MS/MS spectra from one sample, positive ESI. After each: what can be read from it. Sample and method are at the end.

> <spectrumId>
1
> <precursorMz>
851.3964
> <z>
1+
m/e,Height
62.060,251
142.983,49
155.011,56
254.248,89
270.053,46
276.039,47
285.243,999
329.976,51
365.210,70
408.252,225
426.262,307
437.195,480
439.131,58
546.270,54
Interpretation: Tentatively Eplerenone, COC(=O)C1C=C2CC(=O)CCC2(C)C23OC2CC2(C)C(CCC24CCC(=O)O4)C13 or a related isomer (C24H30O6, [2M+Na]+). Another ion of the same compound would help confirm this. Estimated probability 0.56. Retention time: 5.6 min.
Annotated peaks: 142.983 CH3O8+; 285.243 C17H33O3+; 365.210 C22H30NaO3+; 426.262 C23H38O7+•; 439.131 C29H20NaO3+

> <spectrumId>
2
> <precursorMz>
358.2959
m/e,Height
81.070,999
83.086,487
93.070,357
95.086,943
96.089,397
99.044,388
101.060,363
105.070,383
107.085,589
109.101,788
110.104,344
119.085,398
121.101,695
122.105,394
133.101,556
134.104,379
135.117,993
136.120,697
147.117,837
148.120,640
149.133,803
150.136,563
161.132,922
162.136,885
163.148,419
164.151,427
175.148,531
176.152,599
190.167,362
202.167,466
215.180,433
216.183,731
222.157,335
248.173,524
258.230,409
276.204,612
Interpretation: Tentative composition C20H40NO4+. This scan alone may not settle the call. Retention time: 5.7 min.

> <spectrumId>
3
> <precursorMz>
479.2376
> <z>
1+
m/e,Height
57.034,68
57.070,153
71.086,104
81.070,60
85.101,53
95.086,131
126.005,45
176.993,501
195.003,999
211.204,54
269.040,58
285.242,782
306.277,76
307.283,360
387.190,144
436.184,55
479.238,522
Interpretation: Tentatively the lipid LPG 14:0 (C20H41O9P, [M+Na]+). Estimated probability 0.77. Retention time: 5.7 min.
Annotated peaks: 57.034 C3H5O+; 57.070 C4H9+; 71.086 C5H11+; 81.070 C6H9+; 85.101 C6H13+; 95.086 C7H11+; 176.993 C3H7NaO5P+; 195.003 C3H9NaO6P+; 269.040 C6H15NaO8P+; 285.242 C17H33O3+; 387.190 C17H33NaO6P+; 479.238 precursor

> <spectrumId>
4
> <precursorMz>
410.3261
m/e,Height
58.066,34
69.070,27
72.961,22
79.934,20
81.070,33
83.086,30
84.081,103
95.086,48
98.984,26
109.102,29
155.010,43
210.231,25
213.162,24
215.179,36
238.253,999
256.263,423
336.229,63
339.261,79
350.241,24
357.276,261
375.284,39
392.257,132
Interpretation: Tentative composition C24H44NO4+. Estimated probability 0.63. Retention time: 5.8 min.
Annotated peaks: 95.086 C7H11+; 238.253 C16H32N+; 256.263 C16H34NO+

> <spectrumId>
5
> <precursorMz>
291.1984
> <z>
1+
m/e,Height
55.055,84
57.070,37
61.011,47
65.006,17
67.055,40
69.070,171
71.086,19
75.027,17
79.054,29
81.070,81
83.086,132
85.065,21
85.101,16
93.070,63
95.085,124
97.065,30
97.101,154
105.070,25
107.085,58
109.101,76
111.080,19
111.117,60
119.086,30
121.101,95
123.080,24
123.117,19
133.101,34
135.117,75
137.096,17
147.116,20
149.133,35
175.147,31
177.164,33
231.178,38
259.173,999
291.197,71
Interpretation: Losses from the precursor: CH4O to 259.173. Ranked ion formulas (unconfirmed): C15H31O3S+ 0.62. If right, neutral C15H30O3S, [M+H]+. Under C15H31O3S+: fragment formulas: 259.173 C14H27O2S+, 135.117 C10H15+, 121.101 C9H13+, 111.117 C8H15+, 109.101 C8H13+, 107.085 C8H11+, 97.101 C7H13+, 95.085 C7H11+, 93.070 C7H9+, 83.086 C6H11+, 81.070 C6H9+, 69.070 C5H9+, 67.055 C5H7+, 61.011 C2H5S+, 55.055 C4H7+. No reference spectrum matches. Retention time: 5.6 min.

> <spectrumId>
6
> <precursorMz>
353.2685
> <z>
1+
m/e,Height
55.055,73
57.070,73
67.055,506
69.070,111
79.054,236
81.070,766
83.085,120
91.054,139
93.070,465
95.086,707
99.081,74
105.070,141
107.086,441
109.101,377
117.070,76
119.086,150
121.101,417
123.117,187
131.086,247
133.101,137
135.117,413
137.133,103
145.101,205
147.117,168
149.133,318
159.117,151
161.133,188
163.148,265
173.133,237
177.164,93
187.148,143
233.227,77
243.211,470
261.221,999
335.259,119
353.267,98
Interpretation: Tentatively the lipid MG 18:3 (C21H36O4, [M+H]+). Estimated probability 0.57. Retention time: 5.9 min.
Annotated peaks: 55.055 C4H7+; 57.070 C4H9+; 67.055 C5H7+; 69.070 C5H9+; 79.054 C6H7+; 81.070 C6H9+; 83.085 C6H11+; 91.054 C7H7+; 93.070 C7H9+; 95.086 C7H11+; 99.081 C6H11O+; 105.070 C8H9+; 107.086 C8H11+; 109.101 C8H13+; 117.070 C9H9+; 119.086 C9H11+; 121.101 C9H13+; 123.117 C9H15+; 131.086 C10H11+; 133.101 C10H13+; 135.117 C10H15+; 137.133 C10H17+; 145.101 C11H13+; 147.117 C11H15+; 149.133 C11H17+; 159.117 C12H15+; 161.133 C12H17+; 163.148 C12H19+; 173.133 C13H17+; 177.164 C13H21+; 187.148 C14H19+; 233.227 C17H29+; 243.211 C18H27+; 261.221 C18H29O+; 335.259 C21H35O3+; 353.267 precursor

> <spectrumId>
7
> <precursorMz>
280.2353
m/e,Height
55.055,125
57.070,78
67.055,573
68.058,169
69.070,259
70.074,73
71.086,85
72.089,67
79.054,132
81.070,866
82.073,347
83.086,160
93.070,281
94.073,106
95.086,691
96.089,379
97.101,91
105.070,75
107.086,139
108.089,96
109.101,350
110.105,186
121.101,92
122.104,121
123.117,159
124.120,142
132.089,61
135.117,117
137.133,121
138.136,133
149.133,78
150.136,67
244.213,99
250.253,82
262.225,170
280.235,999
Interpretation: Composition C18H31O2+; not identified further. Class: Fatty Acyls. The selected precursor is its M+1 isotope peak. Estimated probability 0.98. Retention time: 5.7 min.

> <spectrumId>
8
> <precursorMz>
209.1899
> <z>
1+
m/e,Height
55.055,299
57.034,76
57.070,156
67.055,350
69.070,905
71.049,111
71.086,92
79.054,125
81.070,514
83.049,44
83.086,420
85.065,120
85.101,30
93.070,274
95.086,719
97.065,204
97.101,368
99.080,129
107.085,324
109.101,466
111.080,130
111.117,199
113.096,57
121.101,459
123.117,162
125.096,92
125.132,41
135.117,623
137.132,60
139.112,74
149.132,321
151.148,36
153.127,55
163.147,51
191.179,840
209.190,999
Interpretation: Likely formula C14H26O2 ([M+H-H2O]+, ion C14H25O+). Class: Fatty Acyls. Estimated probability 0.89. Retention time: 5.7 min.
Annotated peaks: 55.055 C4H7+; 57.034 C3H5O+; 57.070 C4H9+; 67.055 C5H7+; 69.070 C5H9+; 71.049 C4H7O+; 71.086 C5H11+; 79.054 C6H7+; 81.070 C6H9+; 83.049 C5H7O+; 83.086 C6H11+; 85.065 C5H9O+; 93.070 C7H9+; 95.086 C7H11+; 97.065 C6H9O+; 97.101 C7H13+; 99.080 C6H11O+; 107.085 C8H11+; 109.101 C8H13+; 111.080 C7H11O+; 111.117 C8H15+; 113.096 C7H13O+; 121.101 C9H13+; 123.117 C9H15+; 125.096 C8H13O+; 125.132 C9H17+; 135.117 C10H15+; 137.132 C10H17+; 139.112 C9H15O+; 149.132 C11H17+; 153.127 C10H17O+; 163.147 C12H19+; 191.179 C14H23+; 209.190 precursor

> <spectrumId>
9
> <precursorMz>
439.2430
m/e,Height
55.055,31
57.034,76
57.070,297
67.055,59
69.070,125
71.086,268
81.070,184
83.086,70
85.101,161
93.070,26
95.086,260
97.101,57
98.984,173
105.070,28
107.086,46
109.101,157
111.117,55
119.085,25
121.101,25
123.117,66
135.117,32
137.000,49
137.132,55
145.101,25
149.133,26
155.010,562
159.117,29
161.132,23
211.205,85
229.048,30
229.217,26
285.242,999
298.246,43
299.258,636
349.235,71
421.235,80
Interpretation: By mass alone: 137.132 C10H17+, 123.117 C9H15+, 111.117 C8H15+, 109.101 C8H13+, 97.101 C7H13+, 95.086 C7H11+, 85.101 C6H13+, 83.086 C6H11+, 81.070 C6H9+, 71.086 C5H11+, 69.070 C5H9+, 67.055 C5H7+, 57.070 C4H9+, 57.034 C3H5O+. Formula: undetermined. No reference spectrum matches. Retention time: 5.7 min.

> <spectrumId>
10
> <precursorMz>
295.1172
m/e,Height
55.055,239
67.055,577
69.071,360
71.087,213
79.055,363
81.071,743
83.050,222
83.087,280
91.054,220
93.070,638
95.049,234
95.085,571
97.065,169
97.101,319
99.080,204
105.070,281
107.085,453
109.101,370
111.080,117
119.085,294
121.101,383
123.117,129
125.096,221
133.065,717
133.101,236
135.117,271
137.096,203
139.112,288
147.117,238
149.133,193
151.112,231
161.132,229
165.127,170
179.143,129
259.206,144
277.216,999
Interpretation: Tentative composition C15H19O6+. Estimated probability 0.50. Retention time: 5.6 min.
Annotated peaks: 91.054 C7H7+; 93.070 C7H9+; 95.049 C6H7O+; 95.085 C7H11+; 97.065 C6H9O+; 97.101 C7H13+; 99.080 C6H11O+; 105.070 C8H9+; 107.085 C8H11+; 109.101 C8H13+; 111.080 C7H11O+; 119.085 C9H11+; 121.101 C9H13+; 123.117 C9H15+; 125.096 C8H13O+; 133.065 C9H9O+; 133.101 C10H13+; 135.117 C10H15+; 137.096 C9H13O+; 139.112 C9H15O+; 147.117 C11H15+; 149.133 C11H17+; 151.112 C10H15O+; 161.132 C12H17+; 165.127 C11H17O+; 179.143 C12H19O+

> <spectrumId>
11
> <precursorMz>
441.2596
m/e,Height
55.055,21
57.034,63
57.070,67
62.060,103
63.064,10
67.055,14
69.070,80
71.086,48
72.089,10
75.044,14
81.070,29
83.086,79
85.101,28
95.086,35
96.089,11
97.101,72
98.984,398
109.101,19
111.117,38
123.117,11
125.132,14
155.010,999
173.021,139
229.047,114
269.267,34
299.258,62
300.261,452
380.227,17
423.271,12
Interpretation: Tentatively the lipid LPG O-14:1 (C20H41O8P, [M+H]+). Estimated probability 0.62. Retention time: 5.8 min.
Annotated peaks: 57.034 C3H5O+; 57.070 C4H9+; 69.070 C5H9+; 71.086 C5H11+; 83.086 C6H11+; 97.101 C7H13+; 98.984 H4O4P+; 155.010 C3H8O5P+; 173.021 C3H10O6P+; 229.047 C6H14O7P+; 299.258 C18H35O3+

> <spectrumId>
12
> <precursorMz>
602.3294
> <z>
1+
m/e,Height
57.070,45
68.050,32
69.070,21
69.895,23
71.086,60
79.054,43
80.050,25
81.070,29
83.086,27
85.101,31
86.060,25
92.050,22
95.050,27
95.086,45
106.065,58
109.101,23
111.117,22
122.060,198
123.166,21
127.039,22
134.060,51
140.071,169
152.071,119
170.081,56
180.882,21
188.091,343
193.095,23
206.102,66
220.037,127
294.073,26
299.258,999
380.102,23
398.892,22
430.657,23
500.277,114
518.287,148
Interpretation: By mass alone: 170.081 C8H12NO3+, 152.071 C8H10NO2+, 140.071 C7H10NO2+, 122.060 C7H8NO+, 106.065 C7H8N+, 71.086 C5H11+. Ranked ion formulas (unconfirmed): C26H53NO12P+ 0.36; C31H49NNaO9+ 0.08. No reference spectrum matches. Retention time: 5.7 min.

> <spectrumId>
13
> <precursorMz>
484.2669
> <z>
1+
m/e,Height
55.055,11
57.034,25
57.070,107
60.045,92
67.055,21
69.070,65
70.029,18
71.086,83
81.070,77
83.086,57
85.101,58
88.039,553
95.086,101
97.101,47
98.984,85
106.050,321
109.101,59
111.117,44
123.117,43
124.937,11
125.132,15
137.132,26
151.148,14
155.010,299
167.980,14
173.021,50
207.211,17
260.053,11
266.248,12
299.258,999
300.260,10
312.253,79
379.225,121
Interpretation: Tentatively the lipid LPS 15:0 (C21H42NO9P, [M+H]+). Estimated probability 0.60. Retention time: 5.7 min.
Annotated peaks: 57.070 C4H9+; 60.045 C2H6NO+; 69.070 C5H9+; 71.086 C5H11+; 81.070 C6H9+; 83.086 C6H11+; 85.101 C6H13+; 88.039 C3H6NO2+; 95.086 C7H11+; 97.101 C7H13+; 98.984 H4O4P+; 106.050 C3H8NO3+; 109.101 C8H13+; 111.117 C8H15+; 123.117 C9H15+; 155.010 C3H8O5P+; 173.021 C3H10O6P+; 299.258 C18H35O3+; 312.253 C18H34NO3+; 379.225 C18H36O6P+

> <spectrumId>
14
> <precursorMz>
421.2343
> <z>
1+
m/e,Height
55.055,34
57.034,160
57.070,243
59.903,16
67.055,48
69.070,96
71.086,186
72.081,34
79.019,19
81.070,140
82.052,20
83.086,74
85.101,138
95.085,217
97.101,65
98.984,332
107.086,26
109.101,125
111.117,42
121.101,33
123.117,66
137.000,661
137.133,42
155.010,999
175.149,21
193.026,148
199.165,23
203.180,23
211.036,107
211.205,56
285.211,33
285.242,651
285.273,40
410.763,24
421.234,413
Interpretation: Likely the lipid LPG 14:0 (C20H41O9P, [M+H-2H2O]+). Estimated probability 0.75. Retention time: 5.7 min.
Annotated peaks: 57.034 C3H5O+; 57.070 C4H9+; 67.055 C5H7+; 69.070 C5H9+; 71.086 C5H11+; 81.070 C6H9+; 83.086 C6H11+; 85.101 C6H13+; 95.085 C7H11+; 97.101 C7H13+; 98.984 H4O4P+; 109.101 C8H13+; 111.117 C8H15+; 123.117 C9H15+; 137.000 C3H6O4P+; 137.133 C10H17+; 155.010 C3H8O5P+; 193.026 C6H10O5P+; 211.036 C6H12O6P+; 211.205 C14H27O+; 285.242 C17H33O3+; 421.234 precursor

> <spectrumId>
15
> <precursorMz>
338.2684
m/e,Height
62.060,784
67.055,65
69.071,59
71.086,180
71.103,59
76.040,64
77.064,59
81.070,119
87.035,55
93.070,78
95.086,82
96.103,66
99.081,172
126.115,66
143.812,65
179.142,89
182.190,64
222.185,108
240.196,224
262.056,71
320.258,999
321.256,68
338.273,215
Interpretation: Likely the lipid NAE 18:3;O (C20H35NO3, [M+H]+). Estimated probability 0.78. Retention time: 5.7 min.
Annotated peaks: 62.060 C2H8NO+; 67.055 C5H7+; 69.071 C5H9+; 71.086 C5H11+; 76.040 C2H6NO2+; 81.070 C6H9+; 93.070 C7H9+; 95.086 C7H11+; 99.081 C6H11O+; 179.142 C12H19O+; 182.190 C12H24N+; 222.185 C14H24NO+; 240.196 C14H26NO2+; 320.258 C20H34NO2+

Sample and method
Source given for the study: environmental samples
Acquired on: Q Exactive
Preparation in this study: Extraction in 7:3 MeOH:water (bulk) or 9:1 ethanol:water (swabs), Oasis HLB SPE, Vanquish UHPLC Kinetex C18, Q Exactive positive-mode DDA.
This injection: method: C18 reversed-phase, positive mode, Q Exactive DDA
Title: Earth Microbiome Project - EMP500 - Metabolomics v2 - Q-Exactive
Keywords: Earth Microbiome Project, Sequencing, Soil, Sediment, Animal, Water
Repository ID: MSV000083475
